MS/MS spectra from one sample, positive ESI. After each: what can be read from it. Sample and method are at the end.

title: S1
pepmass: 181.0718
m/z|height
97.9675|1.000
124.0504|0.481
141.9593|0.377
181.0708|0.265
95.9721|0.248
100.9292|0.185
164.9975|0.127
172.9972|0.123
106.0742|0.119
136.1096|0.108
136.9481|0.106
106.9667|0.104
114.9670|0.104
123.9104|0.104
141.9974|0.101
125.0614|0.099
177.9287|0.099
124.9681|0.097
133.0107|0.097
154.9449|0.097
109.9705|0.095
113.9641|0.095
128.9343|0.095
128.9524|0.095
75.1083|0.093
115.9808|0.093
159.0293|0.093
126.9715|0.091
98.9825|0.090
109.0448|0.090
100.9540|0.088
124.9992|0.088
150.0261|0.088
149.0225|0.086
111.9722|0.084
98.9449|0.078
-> Ion formula probably C7H9N4O2+. Some main peaks are unassigned, so the spectrum may be mixed. RT 0.8 min.

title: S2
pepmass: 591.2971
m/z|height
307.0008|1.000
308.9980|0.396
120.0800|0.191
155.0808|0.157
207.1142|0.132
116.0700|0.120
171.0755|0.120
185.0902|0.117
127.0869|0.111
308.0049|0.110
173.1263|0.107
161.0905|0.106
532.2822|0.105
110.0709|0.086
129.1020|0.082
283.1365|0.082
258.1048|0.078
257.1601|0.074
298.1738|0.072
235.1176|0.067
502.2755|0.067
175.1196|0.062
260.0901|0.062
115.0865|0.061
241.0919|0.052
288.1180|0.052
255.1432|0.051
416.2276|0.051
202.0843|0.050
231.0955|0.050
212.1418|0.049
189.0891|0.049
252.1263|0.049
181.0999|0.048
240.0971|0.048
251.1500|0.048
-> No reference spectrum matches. No confident formula. Fragments with one fitting formula: 161.0905 C6H13N2O3+, 116.0700 C5H10NO2+, 115.0865 C5H11N2O+. RT 3.5 min.

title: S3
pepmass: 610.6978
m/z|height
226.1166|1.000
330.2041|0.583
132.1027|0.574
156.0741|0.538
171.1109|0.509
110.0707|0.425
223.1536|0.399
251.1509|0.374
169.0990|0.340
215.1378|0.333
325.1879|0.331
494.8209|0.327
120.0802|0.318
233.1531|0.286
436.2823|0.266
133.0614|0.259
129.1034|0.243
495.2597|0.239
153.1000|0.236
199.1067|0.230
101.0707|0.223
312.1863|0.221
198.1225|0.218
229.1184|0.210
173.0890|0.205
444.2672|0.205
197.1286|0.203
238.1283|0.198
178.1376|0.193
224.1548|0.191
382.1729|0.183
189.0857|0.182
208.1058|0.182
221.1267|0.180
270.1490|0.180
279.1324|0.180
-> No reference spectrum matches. No confident formula. Fragments with one fitting formula: 132.1027 C6H14NO2+, 120.0802 C8H10N+, 101.0707 C4H9N2O+. Possible markers: 120.0802 (phenylalanine immonium). RT 3.7 min.

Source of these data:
Species: Homo sapiens
Instrument: maXis
Sample: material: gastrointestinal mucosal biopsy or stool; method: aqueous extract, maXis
Title: Human dataset
Keywords: Human, Gastrointestinal tract
Accession: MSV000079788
